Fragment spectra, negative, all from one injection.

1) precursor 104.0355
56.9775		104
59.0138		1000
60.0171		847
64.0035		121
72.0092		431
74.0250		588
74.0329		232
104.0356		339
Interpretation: Mass differences fit CH2O to 74.0250, CH4O to 72.0092, CH3NO to 59.0138. Assigned ions: 74.0250 C2H4NO2-, 59.0138 C2H3O2-. [M-H]- of C3H7NO3; best candidate, uncertain: SERINE, NC(CO)C(=O)O. The spectrum may be mixed. Retention time: 8.4 min. CE 40.
Structure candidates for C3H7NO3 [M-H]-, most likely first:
  0.56 SERINE, NC(CO)C(=O)O
  0.44 not listed

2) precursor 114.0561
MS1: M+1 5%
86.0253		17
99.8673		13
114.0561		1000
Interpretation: Mass differences fit C2H4 to 86.0253. The ion is C5H8NO2-. A better scan would help confirm this. Retention time: 8.1 min. CE 40.

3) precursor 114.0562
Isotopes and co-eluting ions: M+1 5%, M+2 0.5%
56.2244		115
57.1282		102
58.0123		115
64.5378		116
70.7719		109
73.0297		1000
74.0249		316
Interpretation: Fragment formulas: 74.0249 C2H4NO2-, 73.0297 C3H5O2-. The ion is C5H8NO2-. Retention time: 8.0 min. CE 40.

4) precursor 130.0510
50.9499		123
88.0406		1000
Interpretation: Mass differences fit C2H2O to 88.0406. The ion is C5H8NO3-. Class: Carboxylic acids and derivatives. A better scan would help confirm this. The spectrum may be mixed. Retention time: 8.0 min. CE 40.

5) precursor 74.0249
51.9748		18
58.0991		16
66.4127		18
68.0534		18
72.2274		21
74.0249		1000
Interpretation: Tentative composition C2H4NO2-. Possibly formed in the source. Retention time: 8.3 min. CE 40.

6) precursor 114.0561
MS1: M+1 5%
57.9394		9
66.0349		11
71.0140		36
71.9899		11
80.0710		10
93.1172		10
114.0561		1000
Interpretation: C5H8NO2-; most likely C5H9NO2 as [M-H]-. No structure assigned. A better scan would help confirm this. Retention time: 8.2 min. CE 40.
Structure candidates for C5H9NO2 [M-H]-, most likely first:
  0.25 Proline, O=C(O)C1CCCN1
  0.10 4-methylazetidine-2-carboxylic acid, CC1CC(C(=O)O)N1
  0.07 3-aminocyclobutane-1-carboxylic acid, NC1CC(C(=O)O)C1
  0.04 1-methylazetidine-2-carboxylic acid, CN1CCC1C(=O)O
  0.04 2-(ethenylamino)propanoic acid, C=CNC(C)C(=O)O
  0.50 not listed

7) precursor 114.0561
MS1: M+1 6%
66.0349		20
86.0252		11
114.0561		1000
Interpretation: Mass differences fit C2H4 to 86.0252. [M-H]- of C5H9NO2: Proline, O=C(O)C1CCCN1, or an isomer much like it. Class: Carboxylic acids and derivatives. Retention time: 7.9 min. CE 40.
Structure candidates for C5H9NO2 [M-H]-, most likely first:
  0.48 Proline, O=C(O)C1CCCN1
  0.52 not listed

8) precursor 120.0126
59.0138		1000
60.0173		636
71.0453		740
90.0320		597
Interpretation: Tentative composition C3H6NO2S-. A better scan would help confirm this. The spectrum may be mixed. Retention time: 8.1 min. CE 40.

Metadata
Source: Mus musculus
Mass spectrometer: Thermo Q Exactive Orbitrap
Study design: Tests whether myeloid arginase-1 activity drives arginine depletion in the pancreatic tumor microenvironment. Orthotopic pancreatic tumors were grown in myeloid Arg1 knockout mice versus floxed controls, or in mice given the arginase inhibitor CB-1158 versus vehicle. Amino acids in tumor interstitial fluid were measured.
Treatment: arginase inhibitor CB-1158
Dose: 100 mg/kg
Material: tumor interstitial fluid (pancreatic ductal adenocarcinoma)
Time: 2 hours after treatment
Run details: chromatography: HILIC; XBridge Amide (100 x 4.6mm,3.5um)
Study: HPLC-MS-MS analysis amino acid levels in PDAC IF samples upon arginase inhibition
